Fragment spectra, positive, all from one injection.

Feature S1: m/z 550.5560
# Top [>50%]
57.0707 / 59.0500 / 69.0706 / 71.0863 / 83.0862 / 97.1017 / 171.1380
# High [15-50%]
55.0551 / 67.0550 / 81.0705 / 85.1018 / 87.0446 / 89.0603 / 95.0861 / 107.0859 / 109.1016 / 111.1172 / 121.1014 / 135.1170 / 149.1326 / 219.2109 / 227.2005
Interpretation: Small ions: 149.1326 C11H17+, 135.1170 C10H15+, 121.1014 C9H13+, 111.1172 C8H15+, 109.1016 C8H13+, 107.0859 C8H11+, 97.1017 C7H13+, 95.0861 C7H11+, 89.0603 C4H9O2+, 87.0446 C4H7O2+, 85.1018 C6H13+, 83.0862 C6H11+, 81.0705 C6H9+, 71.0863 C5H11+, 69.0706 C5H9+, 67.0550 C5H7+, 59.0500 C3H7O+, 57.0707 C4H9+, 55.0551 C4H7+. Possible markers: 89.0603 (polyethylene glycol unit). Observed at 28.4 min.

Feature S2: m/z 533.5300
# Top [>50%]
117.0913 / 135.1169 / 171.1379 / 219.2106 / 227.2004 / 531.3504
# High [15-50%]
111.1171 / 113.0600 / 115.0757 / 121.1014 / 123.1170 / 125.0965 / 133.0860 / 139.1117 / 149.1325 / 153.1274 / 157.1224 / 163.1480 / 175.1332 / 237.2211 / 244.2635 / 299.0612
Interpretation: Small ions: 149.1325 C11H17+, 135.1169 C10H15+, 125.0965 C8H13O+, 123.1170 C9H15+, 121.1014 C9H13+, 117.0913 C6H13O2+, 115.0757 C6H11O2+, 113.0600 C6H9O2+, 111.1171 C8H15+. Observed at 28.4 min.

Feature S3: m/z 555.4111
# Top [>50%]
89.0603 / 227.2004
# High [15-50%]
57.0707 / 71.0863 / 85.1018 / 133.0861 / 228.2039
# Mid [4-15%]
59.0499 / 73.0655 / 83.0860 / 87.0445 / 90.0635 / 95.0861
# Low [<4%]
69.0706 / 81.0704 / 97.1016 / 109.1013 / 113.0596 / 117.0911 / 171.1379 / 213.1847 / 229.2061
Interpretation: Small ions: 95.0861 C7H11+, 89.0603 C4H9O2+, 87.0445 C4H7O2+, 85.1018 C6H13+, 83.0860 C6H11+, 73.0655 C4H9O+, 71.0863 C5H11+, 57.0707 C4H9+. Possible markers: 89.0603 (polyethylene glycol unit). Observed at 28.4 min.

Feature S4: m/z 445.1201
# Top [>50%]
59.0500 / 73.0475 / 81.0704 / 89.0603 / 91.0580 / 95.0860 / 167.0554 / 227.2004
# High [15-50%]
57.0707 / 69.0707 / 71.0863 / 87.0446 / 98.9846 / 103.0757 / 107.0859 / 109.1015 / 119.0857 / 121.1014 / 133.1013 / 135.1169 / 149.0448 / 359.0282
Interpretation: Small ions: 135.1169 C10H15+, 121.1014 C9H13+, 119.0857 C9H11+, 109.1015 C8H13+, 107.0859 C8H11+, 103.0757 C5H11O2+, 95.0860 C7H11+, 89.0603 C4H9O2+, 87.0446 C4H7O2+, 81.0704 C6H9+, 71.0863 C5H11+, 69.0707 C5H9+, 59.0500 C3H7O+, 57.0707 C4H9+. Possible markers: 89.0603 (polyethylene glycol unit). Observed at 28.4 min.

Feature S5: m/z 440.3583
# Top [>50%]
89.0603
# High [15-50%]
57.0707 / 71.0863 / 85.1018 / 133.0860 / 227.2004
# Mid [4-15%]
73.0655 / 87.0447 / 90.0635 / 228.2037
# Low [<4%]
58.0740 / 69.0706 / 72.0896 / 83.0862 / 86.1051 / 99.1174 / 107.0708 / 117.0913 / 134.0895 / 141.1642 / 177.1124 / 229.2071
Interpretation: Small ions: 89.0603 C4H9O2+, 87.0447 C4H7O2+, 85.1018 C6H13+, 73.0655 C4H9O+, 71.0863 C5H11+, 57.0707 C4H9+. Possible markers: 89.0603 (polyethylene glycol unit). Observed at 28.5 min.

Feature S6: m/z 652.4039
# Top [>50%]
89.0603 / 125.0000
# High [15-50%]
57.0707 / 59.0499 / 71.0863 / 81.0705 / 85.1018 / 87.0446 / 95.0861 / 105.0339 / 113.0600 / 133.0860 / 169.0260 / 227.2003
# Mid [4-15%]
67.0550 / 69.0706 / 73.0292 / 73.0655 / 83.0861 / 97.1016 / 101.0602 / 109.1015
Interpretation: Small ions: 113.0600 C6H9O2+, 109.1015 C8H13+, 101.0602 C5H9O2+, 97.1016 C7H13+, 95.0861 C7H11+, 89.0603 C4H9O2+, 87.0446 C4H7O2+, 85.1018 C6H13+, 83.0861 C6H11+, 81.0705 C6H9+, 73.0655 C4H9O+, 73.0292 C3H5O2+, 71.0863 C5H11+, 69.0706 C5H9+, 67.0550 C5H7+, 59.0499 C3H7O+, 57.0707 C4H9+. Possible markers: 89.0603 (polyethylene glycol unit). Observed at 28.5 min.

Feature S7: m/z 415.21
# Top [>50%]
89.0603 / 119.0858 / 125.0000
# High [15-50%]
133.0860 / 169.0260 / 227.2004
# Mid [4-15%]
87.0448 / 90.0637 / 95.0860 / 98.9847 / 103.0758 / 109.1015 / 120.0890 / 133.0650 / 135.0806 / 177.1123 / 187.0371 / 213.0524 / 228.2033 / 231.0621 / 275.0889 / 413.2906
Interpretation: Small ions: 119.0858 C9H11+, 95.0860 C7H11+, 89.0603 C4H9O2+, 87.0448 C4H7O2+. Possible markers: 89.0603 (polyethylene glycol unit). Observed at 28.5 min.

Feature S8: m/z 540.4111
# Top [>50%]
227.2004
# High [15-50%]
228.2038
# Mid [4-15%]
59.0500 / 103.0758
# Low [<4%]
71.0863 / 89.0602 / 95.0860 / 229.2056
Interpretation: Small ions: 103.0758 C5H11O2+, 59.0500 C3H7O+. Observed at 28.5 min.

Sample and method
Source: Theonella swinhoei
Mass spectrometer: Q Exactive
Study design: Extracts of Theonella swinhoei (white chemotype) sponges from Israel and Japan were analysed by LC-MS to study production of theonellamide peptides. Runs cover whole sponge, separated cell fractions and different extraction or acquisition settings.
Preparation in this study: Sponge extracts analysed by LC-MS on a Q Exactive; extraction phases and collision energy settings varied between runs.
Title: Theonella swinhoei (white chemotype)
MassIVE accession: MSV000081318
